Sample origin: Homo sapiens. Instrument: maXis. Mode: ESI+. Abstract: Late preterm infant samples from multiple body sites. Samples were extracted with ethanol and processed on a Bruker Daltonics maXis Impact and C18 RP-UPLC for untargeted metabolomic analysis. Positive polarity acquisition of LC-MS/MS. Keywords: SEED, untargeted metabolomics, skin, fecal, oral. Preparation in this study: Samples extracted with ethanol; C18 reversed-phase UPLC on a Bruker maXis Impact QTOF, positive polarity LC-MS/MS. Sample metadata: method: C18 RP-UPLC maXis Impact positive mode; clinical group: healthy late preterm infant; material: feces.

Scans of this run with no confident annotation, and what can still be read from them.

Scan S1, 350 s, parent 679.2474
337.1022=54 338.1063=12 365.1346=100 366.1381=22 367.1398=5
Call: Tentative formulas, best first: C29H43O18+ 0.13.

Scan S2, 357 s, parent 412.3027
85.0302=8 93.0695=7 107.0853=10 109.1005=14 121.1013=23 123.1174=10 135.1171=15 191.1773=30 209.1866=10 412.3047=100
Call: The ion is C23H42NO5+. This scan alone may not settle the call.
Assigned peaks: 85.0302 C4H5O2+ | 93.0695 C7H9+ | 107.0853 C8H11+ | 109.1005 C8H13+ | 121.1013 C9H13+ | 123.1174 C9H15+ | 135.1171 C10H15+ | 412.3047 C23H42NO5+ precursor

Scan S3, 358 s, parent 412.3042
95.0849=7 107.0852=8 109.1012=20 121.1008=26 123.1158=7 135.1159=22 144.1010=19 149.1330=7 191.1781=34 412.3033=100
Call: A weak lead: CAR 16:2;O, C23H41NO5, [M+H]+.
Assigned peaks: 95.0849 C7H11+ | 107.0852 C8H11+ | 109.1012 C8H13+ | 121.1008 C9H13+ | 123.1158 C9H15+ | 135.1159 C10H15+ | 144.1010 C7H14NO2+ | 149.1330 C11H17+ | 191.1781 C14H23+ | 412.3033 C23H42NO5+ precursor

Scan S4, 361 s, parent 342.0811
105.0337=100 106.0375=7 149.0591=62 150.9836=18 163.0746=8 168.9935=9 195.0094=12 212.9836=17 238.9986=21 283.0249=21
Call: Probably not a sample metabolite as such: calcium adduct ion, CaC17H19N2OCl+.

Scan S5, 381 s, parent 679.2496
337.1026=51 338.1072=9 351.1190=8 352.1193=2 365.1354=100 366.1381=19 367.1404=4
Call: Tentatively 2-(2-benzoyloxyethoxy)ethyl 4-methylbenzoate, Cc1ccc(C(=O)OCCOCCOC(=O)c2ccccc2)cc1 (C19H20O5, [2M+Na]+). Likely class: Benzene and substituted derivatives. This ion alone may not settle the call.

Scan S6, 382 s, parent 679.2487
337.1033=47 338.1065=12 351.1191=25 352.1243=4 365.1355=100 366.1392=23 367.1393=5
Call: Ion C38H40NaO10+, likely [2M+Na]+ of C19H20O5; structure open. This ion alone may not settle the call.

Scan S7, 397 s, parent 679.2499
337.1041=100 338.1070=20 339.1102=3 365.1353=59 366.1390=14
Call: Tentative formulas, best first: C40H39O10+ 0.13.

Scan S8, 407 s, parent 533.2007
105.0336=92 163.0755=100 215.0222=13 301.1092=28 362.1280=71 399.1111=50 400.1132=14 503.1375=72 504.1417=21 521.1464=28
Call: Best ion formula, uncertain: C26H26FN8O4+. This spectrum alone may not be enough to confirm it.
Candidates for C26H25FN8O4 [M+H]+, with the chance of each: C#CCN(Cc1cc2c(=O)[nH]c(C)nc2cc1C)c1ccc(C(=O)NC(CCc2nn[nH]n2)C(=O)O)c(F)c1 57% | other 43%

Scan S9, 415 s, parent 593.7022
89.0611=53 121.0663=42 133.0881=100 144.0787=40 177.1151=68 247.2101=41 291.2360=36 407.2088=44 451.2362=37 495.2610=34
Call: By mass alone: 89.0611 C4H9O2+.

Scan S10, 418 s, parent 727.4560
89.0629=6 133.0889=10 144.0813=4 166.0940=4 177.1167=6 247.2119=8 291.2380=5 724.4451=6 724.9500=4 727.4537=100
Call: Best ion formula, uncertain: C37H68NaO12+. This ion alone may not settle the call.

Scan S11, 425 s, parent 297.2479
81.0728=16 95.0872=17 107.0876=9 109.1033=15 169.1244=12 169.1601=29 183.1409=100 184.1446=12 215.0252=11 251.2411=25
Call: Losses from the precursor: CH2O2 to 251.2411. By mass alone: 95.0872 C7H11+.

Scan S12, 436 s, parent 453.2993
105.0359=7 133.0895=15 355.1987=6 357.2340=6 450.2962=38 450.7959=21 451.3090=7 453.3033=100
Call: Best ion formula, uncertain: C27H42NaO4+. This ion alone may not settle the call.

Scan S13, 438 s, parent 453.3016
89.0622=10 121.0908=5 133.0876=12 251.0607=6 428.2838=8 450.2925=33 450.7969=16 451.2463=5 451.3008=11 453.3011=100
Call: Best ion formula, uncertain: C27H42NaO4+. This ion alone may not settle the call.

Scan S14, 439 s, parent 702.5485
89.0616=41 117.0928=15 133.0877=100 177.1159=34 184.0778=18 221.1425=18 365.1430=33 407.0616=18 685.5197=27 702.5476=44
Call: Losses from the precursor: NH3 to 685.5197. By mass alone: 117.0928 C6H13O2+.

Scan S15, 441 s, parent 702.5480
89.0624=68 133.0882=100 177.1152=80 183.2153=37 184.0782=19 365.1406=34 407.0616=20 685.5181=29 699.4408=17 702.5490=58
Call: No annotation.

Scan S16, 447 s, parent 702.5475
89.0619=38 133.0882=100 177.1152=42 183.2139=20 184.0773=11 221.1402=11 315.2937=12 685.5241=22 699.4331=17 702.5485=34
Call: Losses from the precursor: NH3 to 685.5241.

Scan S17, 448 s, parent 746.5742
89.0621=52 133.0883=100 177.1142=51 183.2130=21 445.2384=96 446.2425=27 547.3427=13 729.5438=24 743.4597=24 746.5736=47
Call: Best ion formula, uncertain: C41H81NO8P+. This spectrum alone may not be enough to confirm it.
Assigned peaks: 183.2130 C13H27+ | 547.3427 C28H52O8P+ | 729.5438 C41H78O8P+ loss of NH3 | 746.5736 C41H81NO8P+ precursor

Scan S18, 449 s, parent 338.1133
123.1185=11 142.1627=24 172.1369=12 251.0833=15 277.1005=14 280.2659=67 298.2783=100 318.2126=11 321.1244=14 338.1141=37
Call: By mass alone: 123.1185 C9H15+.

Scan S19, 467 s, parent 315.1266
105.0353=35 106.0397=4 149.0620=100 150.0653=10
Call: Best ion formula, uncertain: C18H19O5+. Much of the strong signal is not assigned to this ion.

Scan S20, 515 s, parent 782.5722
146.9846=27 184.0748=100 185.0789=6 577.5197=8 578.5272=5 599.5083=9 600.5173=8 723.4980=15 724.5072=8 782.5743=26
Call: The ion is C42H82NNaO8P+. Likely class: Glycerophospholipids. This scan alone may not settle the call.
Assigned peaks: 146.9846 C4H4O4P+ | 723.4980 C39H73NaO8P+ loss of C3H9N | 782.5743 C42H82NNaO8P+ precursor

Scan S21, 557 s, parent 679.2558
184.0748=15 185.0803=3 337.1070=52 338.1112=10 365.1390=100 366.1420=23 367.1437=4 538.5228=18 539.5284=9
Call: Tentative formulas, best first: C31H44NaO15+ 0.13.

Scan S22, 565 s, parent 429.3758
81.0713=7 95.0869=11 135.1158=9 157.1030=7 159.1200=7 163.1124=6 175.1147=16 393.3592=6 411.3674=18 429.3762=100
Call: [M+H]+ of C29H48O2; a weak lead is CCC(CCC(C)C1CCC2C3C(=O)C=C4CC(O)CCC4(C)C3CCC12C)C(C)C or something close to it. Likely class: Steroids and steroid derivatives.
Candidates for C29H48O2 [M+H]+, with the chance of each: CCC(CCC(C)C1CCC2C3C(=O)C=C4CC(O)CCC4(C)C3CCC12C)C(C)C 35% | CCC(CCC(C)C1CCC2C3C(C=O)=C4CC(O)CCC4(C)C3CCC12C)C(C)C 7% | Stigmastane-3,6-dione, CCC(CCC(C)C1CCC2C3CC(=O)C4CC(=O)CCC4(C)C3CCC12C)C(C)C 5% | other 53%
Assigned peaks: 81.0713 C6H9+ | 95.0869 C7H11+ | 135.1158 C10H15+ | 157.1030 C12H13+ | 163.1124 C11H15O+ | 411.3674 C29H47O+ loss of H2O | 429.3762 C29H49O2+ precursor

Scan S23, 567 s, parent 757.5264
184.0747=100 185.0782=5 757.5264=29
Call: Best ion formula, uncertain: C42H75N2NaO6P+. This ion alone may not settle the call.

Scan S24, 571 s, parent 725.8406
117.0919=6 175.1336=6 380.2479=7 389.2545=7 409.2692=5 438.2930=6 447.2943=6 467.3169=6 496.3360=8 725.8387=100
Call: No confident match or formula.

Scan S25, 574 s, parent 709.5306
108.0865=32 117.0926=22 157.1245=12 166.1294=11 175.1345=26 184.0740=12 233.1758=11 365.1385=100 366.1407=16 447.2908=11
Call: By mass alone: 117.0926 C6H13O2+.

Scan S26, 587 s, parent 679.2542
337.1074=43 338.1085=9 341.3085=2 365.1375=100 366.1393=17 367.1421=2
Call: Tentative formulas, best first: C40H39O10+ 0.20; C33H43O15+ 0.16.

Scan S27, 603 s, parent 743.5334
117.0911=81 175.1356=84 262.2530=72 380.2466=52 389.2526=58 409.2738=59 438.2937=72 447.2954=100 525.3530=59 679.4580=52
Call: No confident match or formula.

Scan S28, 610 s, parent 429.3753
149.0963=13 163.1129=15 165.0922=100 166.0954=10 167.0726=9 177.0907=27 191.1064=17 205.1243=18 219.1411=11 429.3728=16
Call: Best ion formula, uncertain: C29H49O2+.
Candidates, with the chance of each: Cc1c(C)c2c(c(C)c1O)C=CC(C)(CCCC(C)CCCC(C)CCCC(C)C)O2 as [M+H]+ 30% | Tocopherylquinone, CC1=C(C)C(=O)C(CCC(C)(O)CCCC(C)CCCC(C)CCCC(C)C)=C(C)C1=O as [M+H-H2O]+ 7% | other 63%
Assigned peaks: 149.0963 C10H13O+ | 163.1129 C11H15O+ | 165.0922 C10H13O2+ | 177.0907 C11H13O2+ | 191.1064 C12H15O2+ | 205.1243 C13H17O2+ | 429.3728 C29H49O2+ precursor

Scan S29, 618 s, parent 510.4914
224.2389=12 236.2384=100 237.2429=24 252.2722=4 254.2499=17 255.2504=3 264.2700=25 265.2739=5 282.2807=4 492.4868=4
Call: Likely the lipid Cer 32:1;O2 (C32H63NO3, [M+H]+).
Assigned peaks: 224.2389 C15H30N+ | 236.2384 C16H30N+ | 254.2499 C16H32NO+ | 264.2700 C18H34N+

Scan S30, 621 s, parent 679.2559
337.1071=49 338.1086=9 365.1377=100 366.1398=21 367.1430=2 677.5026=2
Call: Tentative formulas, best first: C33H43O15+ 0.28; C31H44NaO15+ 0.11; C28H43N2O17+ 0.08.

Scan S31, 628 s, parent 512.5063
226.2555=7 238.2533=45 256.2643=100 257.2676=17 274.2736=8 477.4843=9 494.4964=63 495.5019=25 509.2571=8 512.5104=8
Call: Ion C32H66NO3+, likely [M+H]+ of C32H65NO3; structure open. Likely class: Sphingolipids.
Assigned peaks: 226.2555 C15H32N+ | 238.2533 C16H32N+ | 256.2643 C16H34NO+ | 274.2736 C16H36NO2+ | 494.4964 C32H64NO2+ loss of H2O | 512.5104 C32H66NO3+ precursor

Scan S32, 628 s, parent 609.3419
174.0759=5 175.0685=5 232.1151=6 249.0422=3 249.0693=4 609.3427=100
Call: Best ion formula, uncertain: C34H50NaO8+. This scan alone may not settle the call.

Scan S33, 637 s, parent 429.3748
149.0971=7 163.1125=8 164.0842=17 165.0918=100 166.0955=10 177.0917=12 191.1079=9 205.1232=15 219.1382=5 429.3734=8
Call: Ion C29H49O2+, likely [M+H]+ of C29H48O2; structure open. Likely class: Prenol lipids.
Candidates for C29H48O2 [M+H]+, with the chance of each: C=C(C)CCCC(C)CCCC(C)CCCC1(C)CCc2c(C)c(O)c(C)c(C)c2O1 30% | C=C(C)C(CCC(C)CCCC(C)C)CCC1(C)CCc2c(C)c(O)c(C)c(C)c2O1 3% | other 67%
Assigned peaks: 149.0971 C10H13O+ | 163.1125 C11H15O+ | 165.0918 C10H13O2+ | 177.0917 C11H13O2+ | 191.1079 C12H15O2+ | 205.1232 C13H17O2+ | 219.1382 C14H19O2+ | 429.3734 C29H49O2+ precursor

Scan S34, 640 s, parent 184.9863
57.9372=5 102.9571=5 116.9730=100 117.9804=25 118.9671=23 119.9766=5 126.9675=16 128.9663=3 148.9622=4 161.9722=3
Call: Likely inorganic or metal-containing ion.
